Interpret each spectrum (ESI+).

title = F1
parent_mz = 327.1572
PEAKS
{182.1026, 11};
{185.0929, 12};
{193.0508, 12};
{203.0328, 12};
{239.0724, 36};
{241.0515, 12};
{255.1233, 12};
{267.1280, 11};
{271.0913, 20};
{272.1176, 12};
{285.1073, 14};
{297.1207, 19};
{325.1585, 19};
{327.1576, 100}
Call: Tentative composition C20H23O4+. A better scan would help confirm this. Retention 249 s.

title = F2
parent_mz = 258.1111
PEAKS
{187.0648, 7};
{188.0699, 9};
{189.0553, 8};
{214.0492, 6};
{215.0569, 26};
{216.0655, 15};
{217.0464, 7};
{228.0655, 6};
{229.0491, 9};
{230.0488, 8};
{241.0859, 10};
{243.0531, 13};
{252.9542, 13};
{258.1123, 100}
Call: C15H16NO3+; most likely C15H15NO3 as [M+H]+. No structure assigned. Retention 231 s.

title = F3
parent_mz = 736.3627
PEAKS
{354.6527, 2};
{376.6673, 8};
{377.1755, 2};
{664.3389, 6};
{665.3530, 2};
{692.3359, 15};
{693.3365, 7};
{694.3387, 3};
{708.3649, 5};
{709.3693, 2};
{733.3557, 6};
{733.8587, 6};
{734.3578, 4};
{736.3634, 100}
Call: C35H51N7NaO9+; most likely C35H51N7O9 as [M+Na]+. No structure assigned. Retention 217 s.

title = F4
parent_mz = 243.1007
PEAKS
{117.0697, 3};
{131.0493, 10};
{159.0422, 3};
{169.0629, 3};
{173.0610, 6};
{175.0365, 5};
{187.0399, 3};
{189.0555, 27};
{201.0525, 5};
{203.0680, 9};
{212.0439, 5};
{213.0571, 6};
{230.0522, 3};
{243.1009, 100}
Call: Composition C15H15O3+; not identified further. A better scan would help confirm this. Retention 233 s.

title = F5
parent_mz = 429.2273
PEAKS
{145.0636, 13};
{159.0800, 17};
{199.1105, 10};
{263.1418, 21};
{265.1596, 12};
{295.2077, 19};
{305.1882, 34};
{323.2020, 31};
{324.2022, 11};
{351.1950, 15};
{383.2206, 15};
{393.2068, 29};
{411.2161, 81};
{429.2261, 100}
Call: C25H33O6+; most likely C25H32O6 as [M+H]+. No structure assigned. Confidence 0.79. Retention 278 s.
Peak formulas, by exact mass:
- 145.0636 C10H9O+
- 159.0800 C11H11O+
- 199.1105 C14H15O+
- 263.1418 C19H19O+
- 265.1596 C19H21O+
- 305.1882 C22H25O+
- 351.1950 C23H27O3+ loss of C2H6O3
- 383.2206 C24H31O4+ loss of CH2O2
- 393.2068 C25H29O4+ loss of 2 H2O
- 411.2161 C25H31O5+ loss of H2O
- 429.2261 C25H33O6+ precursor

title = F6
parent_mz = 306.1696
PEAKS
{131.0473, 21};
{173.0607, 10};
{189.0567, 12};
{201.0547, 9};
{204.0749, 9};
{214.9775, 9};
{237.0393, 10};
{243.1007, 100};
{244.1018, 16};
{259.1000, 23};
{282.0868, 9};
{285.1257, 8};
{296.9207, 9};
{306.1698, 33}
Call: Tentative composition C17H24NO4+. Confidence 0.72. Retention 234 s.
Peak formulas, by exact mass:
- 131.0473 C9H7O+
- 243.1007 C15H15O3+ loss of C2H9NO
- 306.1698 C17H24NO4+ precursor

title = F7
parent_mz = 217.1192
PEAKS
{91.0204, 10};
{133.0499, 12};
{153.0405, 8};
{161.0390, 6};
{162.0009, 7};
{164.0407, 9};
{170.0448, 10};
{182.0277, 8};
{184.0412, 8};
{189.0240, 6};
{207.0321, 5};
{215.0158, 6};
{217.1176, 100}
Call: Composition C12H18NaO2+; not identified further. This ion alone may not settle the call. Retention 258 s.

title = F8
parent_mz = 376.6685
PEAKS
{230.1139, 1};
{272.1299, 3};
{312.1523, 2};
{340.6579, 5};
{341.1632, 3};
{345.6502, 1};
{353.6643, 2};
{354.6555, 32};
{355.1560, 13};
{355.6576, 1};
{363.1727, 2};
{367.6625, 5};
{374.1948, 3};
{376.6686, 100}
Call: Reads as inorganic or metal-containing ion. A better scan would help confirm this. Confidence 0.78. Retention 215 s.

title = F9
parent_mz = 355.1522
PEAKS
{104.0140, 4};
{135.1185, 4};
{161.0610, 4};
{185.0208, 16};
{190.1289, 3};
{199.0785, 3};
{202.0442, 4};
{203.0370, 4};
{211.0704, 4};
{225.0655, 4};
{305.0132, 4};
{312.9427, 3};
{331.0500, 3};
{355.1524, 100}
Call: Tentative composition C19H24NaO5+. This ion alone may not settle the call. Retention 264 s.

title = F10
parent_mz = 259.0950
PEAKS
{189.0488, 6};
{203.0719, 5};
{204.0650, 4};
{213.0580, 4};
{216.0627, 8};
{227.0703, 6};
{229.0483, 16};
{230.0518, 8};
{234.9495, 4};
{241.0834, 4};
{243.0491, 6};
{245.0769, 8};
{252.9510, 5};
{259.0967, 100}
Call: Composition C15H15O4+; not identified further. A better scan would help confirm this. Retention 232 s.

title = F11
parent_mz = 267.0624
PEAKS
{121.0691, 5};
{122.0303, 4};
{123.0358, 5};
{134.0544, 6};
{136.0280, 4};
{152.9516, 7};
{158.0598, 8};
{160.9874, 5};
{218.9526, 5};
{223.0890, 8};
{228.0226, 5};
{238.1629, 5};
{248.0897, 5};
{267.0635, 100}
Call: Composition C14H12NaO4+; not identified further. This ion alone may not settle the call. Retention 274 s.

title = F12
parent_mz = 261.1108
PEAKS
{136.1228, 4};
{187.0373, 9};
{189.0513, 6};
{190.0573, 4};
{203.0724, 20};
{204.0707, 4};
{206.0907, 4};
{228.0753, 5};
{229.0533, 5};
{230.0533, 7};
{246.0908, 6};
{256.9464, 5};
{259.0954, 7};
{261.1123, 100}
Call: Composition C15H17O4+; not identified further. A better scan would help confirm this. Retention 239 s.

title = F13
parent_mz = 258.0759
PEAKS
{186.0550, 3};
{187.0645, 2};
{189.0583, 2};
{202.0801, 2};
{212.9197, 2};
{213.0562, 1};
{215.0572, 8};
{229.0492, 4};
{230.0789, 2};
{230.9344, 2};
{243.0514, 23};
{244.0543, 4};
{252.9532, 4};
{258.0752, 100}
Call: C14H12NO4+; most likely C14H11NO4 as [M+H]+. No structure assigned. Confidence 0.71. Retention 221 s.
Possible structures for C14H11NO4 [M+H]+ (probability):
- 0.09 1,3,5-Trihydroxy-10-methylacridone, Cn1c2cc(O)cc(O)c2c(=O)c2cccc(O)c21
- 0.07 9-methoxybenzo[g]quinoline-5,7,10-triol, COc1cc(O)cc2c(O)c3cccnc3c(O)c12
- 0.04 4-hydroxy-9-methoxy-1-methylbenzo[f]indole-2,3-dione, COc1c2c(c(O)c3ccccc13)C(=O)C(=O)N2C
- 0.80 none of these
Peak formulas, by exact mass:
- 186.0550 C11H8NO2+ loss of C3H4O2
- 229.0492 C13H9O4+ loss of CH3N
- 230.0789 C13H12NO3+ loss of CO
- 258.0752 C14H12NO4+ precursor

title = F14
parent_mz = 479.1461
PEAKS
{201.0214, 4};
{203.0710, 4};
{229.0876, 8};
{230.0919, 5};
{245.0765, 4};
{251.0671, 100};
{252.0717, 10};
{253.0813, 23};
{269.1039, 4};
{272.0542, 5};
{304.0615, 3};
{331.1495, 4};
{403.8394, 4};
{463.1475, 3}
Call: Composition C28H24NaO6+; not identified further. A better scan would help confirm this. Confidence 0.97. Retention 285 s.
Peak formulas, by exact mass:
- 253.0813 C14H14NaO3+
- 331.1495 C26H19+

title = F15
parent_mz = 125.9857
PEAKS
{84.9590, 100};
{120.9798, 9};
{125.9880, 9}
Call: Reads as calcium adduct ion (CaC3H4NO2+). A better scan would help confirm this. Confidence 0.85. Retention 249 s.

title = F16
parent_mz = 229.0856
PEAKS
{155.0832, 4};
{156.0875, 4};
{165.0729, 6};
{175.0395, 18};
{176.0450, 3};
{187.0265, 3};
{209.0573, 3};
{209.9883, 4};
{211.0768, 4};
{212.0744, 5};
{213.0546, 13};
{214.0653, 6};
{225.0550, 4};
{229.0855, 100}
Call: Composition C14H13O3+; not identified further. Retention 237 s.

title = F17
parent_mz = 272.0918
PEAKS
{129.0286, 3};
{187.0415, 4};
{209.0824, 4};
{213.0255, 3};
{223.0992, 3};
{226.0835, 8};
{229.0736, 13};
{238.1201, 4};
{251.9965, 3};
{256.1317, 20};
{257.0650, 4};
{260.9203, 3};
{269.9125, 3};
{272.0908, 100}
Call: Tentative composition C15H14NO4+. Retention 269 s.

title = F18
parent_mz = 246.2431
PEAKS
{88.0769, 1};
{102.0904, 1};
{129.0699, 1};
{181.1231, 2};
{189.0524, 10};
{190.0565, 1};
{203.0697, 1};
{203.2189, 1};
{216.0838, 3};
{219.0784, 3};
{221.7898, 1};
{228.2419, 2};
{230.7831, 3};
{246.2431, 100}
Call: Composition C14H32NO2+; not identified further. A better scan would help confirm this. Retention 252 s.

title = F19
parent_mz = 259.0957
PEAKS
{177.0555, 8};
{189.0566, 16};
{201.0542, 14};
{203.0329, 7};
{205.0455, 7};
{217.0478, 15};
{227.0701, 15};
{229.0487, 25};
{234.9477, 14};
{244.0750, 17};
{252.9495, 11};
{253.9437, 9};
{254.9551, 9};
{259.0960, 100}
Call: Composition C15H15O4+; not identified further. Retention 253 s.

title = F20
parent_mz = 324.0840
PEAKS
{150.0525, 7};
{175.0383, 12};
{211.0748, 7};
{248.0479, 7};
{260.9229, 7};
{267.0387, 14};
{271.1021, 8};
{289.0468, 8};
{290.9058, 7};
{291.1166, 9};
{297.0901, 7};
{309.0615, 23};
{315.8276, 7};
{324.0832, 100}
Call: Composition C16H15NNaO5+; not identified further. This ion alone may not settle the call. Retention 262 s.

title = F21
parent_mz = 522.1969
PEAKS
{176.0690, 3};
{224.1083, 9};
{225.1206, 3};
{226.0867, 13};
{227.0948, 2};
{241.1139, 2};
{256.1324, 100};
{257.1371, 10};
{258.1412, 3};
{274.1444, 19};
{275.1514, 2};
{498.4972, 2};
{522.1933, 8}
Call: Tentative composition C25H32NO11+. Confidence 0.79. Retention 220 s.
Peak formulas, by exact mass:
- 226.0867 C14H12NO2+
- 256.1324 C16H18NO2+
- 274.1444 C16H20NO3+
- 522.1933 C25H32NO11+ precursor

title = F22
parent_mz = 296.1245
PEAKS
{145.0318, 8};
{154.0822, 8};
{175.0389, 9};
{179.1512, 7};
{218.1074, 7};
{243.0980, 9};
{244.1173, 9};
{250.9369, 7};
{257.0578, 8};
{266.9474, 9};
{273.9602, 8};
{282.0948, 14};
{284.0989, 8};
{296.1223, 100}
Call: Composition C16H19NNaO3+; not identified further. This ion alone may not settle the call. Retention 267 s.

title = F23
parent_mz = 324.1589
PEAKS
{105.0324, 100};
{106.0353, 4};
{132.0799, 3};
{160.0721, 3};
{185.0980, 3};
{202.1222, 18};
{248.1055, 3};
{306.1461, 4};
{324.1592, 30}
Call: Tentative composition C20H22NO3+. Confidence 0.52. Retention 271 s.
Peak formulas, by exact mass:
- 105.0324 C7H5O+
- 202.1222 C13H16NO+
- 324.1592 C20H22NO3+ precursor

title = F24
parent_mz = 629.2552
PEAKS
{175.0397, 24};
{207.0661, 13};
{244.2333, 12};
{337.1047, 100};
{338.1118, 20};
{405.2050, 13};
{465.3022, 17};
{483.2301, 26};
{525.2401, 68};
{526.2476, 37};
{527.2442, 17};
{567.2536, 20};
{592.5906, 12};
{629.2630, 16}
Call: Tentative composition C31H42NaO12+. A better scan would help confirm this. Confidence 0.81. Retention 227 s.
Peak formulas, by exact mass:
- 175.0397 C10H7O3+
- 207.0661 C11H11O4+
- 483.2301 C26H36NaO7+
- 525.2401 C28H38NaO8+
- 567.2536 C30H40NaO9+ loss of CH2O3

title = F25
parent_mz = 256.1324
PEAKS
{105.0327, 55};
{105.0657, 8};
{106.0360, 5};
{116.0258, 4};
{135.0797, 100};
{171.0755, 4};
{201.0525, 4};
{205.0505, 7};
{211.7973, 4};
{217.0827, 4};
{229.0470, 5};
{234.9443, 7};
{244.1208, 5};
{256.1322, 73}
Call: Composition C16H18NO2+; not identified further. A better scan would help confirm this. Confidence 0.96. Retention 279 s.
Peak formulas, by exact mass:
- 105.0327 C7H5O+
- 135.0797 C9H11O+
- 256.1322 C16H18NO2+ precursor

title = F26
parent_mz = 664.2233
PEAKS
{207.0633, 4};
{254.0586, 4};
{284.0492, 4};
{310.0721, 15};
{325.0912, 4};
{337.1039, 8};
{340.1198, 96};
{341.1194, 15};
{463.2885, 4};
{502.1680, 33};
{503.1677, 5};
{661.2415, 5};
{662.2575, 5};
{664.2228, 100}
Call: Precursor loses C6H10O5 to 502.1680, C12H20O10 to 340.1198. Retention 240 s.

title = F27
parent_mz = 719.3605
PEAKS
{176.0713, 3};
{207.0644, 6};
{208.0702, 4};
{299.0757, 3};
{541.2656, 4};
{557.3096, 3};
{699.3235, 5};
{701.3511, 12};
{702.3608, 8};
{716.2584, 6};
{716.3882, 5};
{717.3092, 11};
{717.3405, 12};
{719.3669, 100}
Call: Precursor loses H2O to 701.3511, C6H10O5 to 557.3096. Retention 212 s.

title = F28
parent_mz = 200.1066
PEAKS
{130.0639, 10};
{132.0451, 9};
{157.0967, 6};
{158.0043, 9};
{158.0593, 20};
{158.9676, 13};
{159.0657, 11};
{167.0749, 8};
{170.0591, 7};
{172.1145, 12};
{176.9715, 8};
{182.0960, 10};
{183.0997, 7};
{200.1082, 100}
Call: Precursor loses H2O to 182.0960, C3H6 to 158.0593. Retention 285 s.

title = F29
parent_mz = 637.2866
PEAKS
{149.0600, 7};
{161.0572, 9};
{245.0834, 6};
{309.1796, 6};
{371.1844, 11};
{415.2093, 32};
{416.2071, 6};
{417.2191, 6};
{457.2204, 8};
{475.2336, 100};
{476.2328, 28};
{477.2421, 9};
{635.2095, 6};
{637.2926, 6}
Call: C32H45O13+; most likely C32H44O13 as [M+H]+. No structure assigned. Retention 257 s.

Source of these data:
Organism: Citrus sinensis
Acquired on: maXis 4G
Preparation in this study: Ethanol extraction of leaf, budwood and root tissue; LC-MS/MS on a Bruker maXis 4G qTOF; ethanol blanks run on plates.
Strain: Ruby Red scion
Genotype: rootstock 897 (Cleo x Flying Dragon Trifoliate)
Extract: ethanol
Health: Sick
Setting: orchard grove
Material: Roots
Disease rating: 4.5
Data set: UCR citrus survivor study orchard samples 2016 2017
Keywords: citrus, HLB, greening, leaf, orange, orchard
